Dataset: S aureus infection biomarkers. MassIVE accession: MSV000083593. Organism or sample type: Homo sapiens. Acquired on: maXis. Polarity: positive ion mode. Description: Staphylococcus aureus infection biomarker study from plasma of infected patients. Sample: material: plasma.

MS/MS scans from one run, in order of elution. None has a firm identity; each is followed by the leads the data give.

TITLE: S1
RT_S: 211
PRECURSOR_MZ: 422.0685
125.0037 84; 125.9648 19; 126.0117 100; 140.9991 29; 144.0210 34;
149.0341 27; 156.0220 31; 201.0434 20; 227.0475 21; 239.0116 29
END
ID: Ranked ion formulas (unconfirmed): C14H20N3O8S2+ (score 0.35, explains 100%).

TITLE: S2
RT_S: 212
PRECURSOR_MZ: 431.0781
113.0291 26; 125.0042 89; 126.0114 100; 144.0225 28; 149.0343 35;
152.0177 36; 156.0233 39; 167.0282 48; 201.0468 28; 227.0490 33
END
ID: Ranked ion formulas (unconfirmed): C16H19N2O10S+ (score 0.13, explains 100%).

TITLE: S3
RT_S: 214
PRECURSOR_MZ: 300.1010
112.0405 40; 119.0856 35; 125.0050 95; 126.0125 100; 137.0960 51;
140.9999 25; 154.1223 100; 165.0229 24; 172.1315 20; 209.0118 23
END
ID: Ranked ion formulas (unconfirmed): C12H18N3O4S+ (score 0.25, explains 88%). Small ions: 112.0405 C5H6NO2+.

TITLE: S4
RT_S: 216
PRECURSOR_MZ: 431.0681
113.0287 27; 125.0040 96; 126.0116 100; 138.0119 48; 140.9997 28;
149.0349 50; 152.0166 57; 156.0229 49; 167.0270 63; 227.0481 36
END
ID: Ranked ion formulas (unconfirmed): C21H16N2NaO5S+ (score 0.24, explains 100%).

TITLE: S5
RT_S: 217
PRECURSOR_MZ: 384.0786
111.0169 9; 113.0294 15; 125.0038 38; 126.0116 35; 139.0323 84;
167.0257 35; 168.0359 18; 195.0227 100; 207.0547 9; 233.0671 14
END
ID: Assigned ions: 195.0227 C8H7N2O2S+, 139.0323 C6H7N2S+, 126.0116 C4H4N3S+. C14H18N5O4S2+; most likely C14H17N5O4S2 as [M+H]+. No structure assigned. Confidence 0.76.
Candidates for C14H17N5O4S2 [M+H]+, with the chance of each: 20% COCC1=CSC2C(NC(=O)C(=NOC)c3csc(N)n3)C(=O)N2C1 (in silico); 80% other

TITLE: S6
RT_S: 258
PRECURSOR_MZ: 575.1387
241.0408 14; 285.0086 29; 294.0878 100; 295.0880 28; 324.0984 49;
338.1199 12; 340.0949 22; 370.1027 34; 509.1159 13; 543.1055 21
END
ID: Ranked ion formulas (unconfirmed): C22H27N2O16+ (score 0.10, explains 96%).

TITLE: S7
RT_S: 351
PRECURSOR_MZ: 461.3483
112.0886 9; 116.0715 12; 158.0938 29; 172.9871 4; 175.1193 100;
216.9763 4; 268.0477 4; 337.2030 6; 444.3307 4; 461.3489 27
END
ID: Fragment formulas: 175.1193 C6H15N4O2+, 116.0715 C5H10NO2+. C26H45N4O3+; most likely C26H44N4O3 as [M+H]+. No structure assigned. Confidence 0.80.

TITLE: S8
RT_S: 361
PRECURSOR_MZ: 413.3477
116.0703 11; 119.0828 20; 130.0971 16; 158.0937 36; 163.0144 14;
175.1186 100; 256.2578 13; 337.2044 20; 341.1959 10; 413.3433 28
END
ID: Assigned ions: 175.1186 C6H15N4O2+, 158.0937 C6H12N3O2+, 119.0828 C4H11N2O2+. Tentative composition C22H45N4O3+. Likely class: Carboxylic acids and derivatives. Confidence 0.56.
Candidates for C22H44N4O3 [M+H]+, with the chance of each: 37% C16:0 N-Acyl Arginine, CCCCCCCCCCCCCCCC(=O)NC(CCCN=C(N)N)C(=O)O; 63% other

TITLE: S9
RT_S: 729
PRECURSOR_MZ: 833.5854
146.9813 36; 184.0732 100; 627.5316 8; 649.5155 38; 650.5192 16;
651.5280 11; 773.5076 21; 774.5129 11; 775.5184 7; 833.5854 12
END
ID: A weak lead: PC 40:7, C48H82NO8P, [M+H]+. The selected precursor is its M+1 isotope peak. Confidence 0.57.
